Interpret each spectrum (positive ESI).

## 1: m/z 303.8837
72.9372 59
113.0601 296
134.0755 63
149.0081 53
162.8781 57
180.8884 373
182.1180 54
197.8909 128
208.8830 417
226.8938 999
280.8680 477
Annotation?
Reads as inorganic or metal-containing ion. Confidence 0.80. Retention 3.8 min.

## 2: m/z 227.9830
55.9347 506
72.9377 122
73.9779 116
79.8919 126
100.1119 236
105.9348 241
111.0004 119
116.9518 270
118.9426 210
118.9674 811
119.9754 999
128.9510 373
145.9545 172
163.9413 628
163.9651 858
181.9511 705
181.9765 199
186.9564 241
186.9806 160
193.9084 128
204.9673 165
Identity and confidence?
Reads as inorganic or metal-containing ion. Confidence 0.80. Retention 3.9 min.

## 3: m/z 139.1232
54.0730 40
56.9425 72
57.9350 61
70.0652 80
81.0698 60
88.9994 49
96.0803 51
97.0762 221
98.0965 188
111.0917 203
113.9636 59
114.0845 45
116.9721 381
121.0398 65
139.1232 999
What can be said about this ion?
Best ion formula, uncertain: C8H15N2+. Confidence 0.60. Retention 4.0 min.
Annotated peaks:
139.1232 C8H15N2+ precursor
111.0917 C6H11N2+ loss of C2H4
98.0965 C6H12N+ loss of C2H3N
97.0762 C5H9N2+ loss of C3H6
96.0803 C6H10N+ loss of C2H5N
81.0698 C6H9+ loss of C2H6N2
70.0652 C4H8N+ loss of C4H7N

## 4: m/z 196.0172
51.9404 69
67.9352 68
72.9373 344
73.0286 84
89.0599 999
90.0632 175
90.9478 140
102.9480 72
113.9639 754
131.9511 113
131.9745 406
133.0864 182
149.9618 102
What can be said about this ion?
Reads as inorganic or metal-containing ion. Confidence 0.80. Retention 4.1 min.

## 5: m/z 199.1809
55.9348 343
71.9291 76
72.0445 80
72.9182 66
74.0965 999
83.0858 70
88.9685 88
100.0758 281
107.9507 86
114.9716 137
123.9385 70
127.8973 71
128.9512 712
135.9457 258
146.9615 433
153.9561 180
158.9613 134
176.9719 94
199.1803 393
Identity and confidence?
Composition C11H23N2O+; not identified further. A better scan would help confirm this. Much of the strong signal is not assigned to this ion. Retention 4.3 min.

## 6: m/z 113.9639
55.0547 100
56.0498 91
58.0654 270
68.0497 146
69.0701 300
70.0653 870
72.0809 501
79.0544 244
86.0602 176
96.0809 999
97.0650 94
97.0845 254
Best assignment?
Not annotated. Retention 4.8 min.

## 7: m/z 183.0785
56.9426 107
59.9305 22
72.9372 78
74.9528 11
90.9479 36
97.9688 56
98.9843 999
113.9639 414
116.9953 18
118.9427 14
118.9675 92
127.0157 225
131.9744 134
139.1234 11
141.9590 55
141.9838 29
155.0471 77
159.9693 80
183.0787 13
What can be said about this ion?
Tentatively Triethyl phosphate, CCOP(=O)(OCC)OCC (C6H15O4P, [M+H]+). This spectrum alone may not be enough to confirm it. Confidence 0.66. Retention 4.9 min.
Ranked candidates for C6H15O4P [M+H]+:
Triethyl phosphate, CCOP(=O)(OCC)OCC 0.66
not listed 0.34
Annotated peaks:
183.0787 C6H16O4P+ precursor
155.0471 C4H12O4P+ loss of C2H4
127.0157 C2H8O4P+ loss of C4H8
98.9843 H4O4P+ loss of C6H12

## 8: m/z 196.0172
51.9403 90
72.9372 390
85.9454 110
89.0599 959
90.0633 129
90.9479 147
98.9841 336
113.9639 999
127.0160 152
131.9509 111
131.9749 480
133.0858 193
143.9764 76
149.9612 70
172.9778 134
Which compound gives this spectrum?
Reads as inorganic or metal-containing ion. Confidence 0.80. Retention 4.9 min.

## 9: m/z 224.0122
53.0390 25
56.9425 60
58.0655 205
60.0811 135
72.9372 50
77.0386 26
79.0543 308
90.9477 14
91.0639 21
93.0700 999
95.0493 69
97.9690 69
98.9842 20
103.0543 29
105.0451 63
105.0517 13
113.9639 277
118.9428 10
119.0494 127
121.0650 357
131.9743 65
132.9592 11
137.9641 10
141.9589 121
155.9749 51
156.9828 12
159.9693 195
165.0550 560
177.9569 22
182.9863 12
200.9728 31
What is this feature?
Unknown. Retention 4.9 min.

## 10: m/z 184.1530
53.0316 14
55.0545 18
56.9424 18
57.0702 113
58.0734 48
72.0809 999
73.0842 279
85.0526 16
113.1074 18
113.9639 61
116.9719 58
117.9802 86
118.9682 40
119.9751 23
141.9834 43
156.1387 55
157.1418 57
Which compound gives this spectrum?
C10H19N2O+; most likely C10H18N2O as [M+H]+. No structure assigned. What was isolated is the M+1 isotope of that ion. Confidence 0.91. Retention 5.1 min.

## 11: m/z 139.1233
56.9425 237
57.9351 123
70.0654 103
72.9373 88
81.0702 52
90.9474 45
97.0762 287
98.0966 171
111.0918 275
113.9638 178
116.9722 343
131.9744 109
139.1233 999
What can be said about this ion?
Best ion formula, uncertain: C8H15N2+. Retention 5.4 min.

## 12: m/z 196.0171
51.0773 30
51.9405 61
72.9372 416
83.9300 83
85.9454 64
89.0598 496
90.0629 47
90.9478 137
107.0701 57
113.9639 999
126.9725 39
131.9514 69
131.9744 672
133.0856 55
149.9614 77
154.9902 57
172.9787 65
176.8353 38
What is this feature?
Reads as inorganic or metal-containing ion. Confidence 0.80. Retention 5.5 min.

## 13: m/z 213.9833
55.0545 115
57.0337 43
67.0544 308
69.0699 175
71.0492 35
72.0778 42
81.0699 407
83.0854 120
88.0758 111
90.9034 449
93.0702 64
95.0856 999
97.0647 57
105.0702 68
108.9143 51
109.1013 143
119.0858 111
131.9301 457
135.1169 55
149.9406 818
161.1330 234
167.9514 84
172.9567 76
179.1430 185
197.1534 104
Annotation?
Reads as iron adduct ion (FeC6H9N3Cl+). Confidence 0.67. Retention 5.6 min.

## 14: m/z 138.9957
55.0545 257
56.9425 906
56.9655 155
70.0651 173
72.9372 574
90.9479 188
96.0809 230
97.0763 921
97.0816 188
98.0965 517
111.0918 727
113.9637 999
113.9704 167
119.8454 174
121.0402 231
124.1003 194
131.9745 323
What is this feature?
Reads as iron adduct ion (FeC4H7N2+). Confidence 0.89. Retention 5.6 min.

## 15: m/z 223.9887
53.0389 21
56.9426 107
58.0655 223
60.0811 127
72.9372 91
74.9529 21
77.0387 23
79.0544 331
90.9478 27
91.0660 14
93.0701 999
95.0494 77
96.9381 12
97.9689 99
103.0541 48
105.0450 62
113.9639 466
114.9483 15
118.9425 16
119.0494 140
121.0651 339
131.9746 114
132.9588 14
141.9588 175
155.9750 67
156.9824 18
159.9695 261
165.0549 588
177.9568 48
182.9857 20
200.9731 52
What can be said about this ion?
No confident match or formula. Retention 6.0 min.

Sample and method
Acquired on: Q Exactive
This injection: run type: blank
Title: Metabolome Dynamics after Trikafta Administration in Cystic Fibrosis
Keywords: Cystic fibrosis, TRIKAFTA
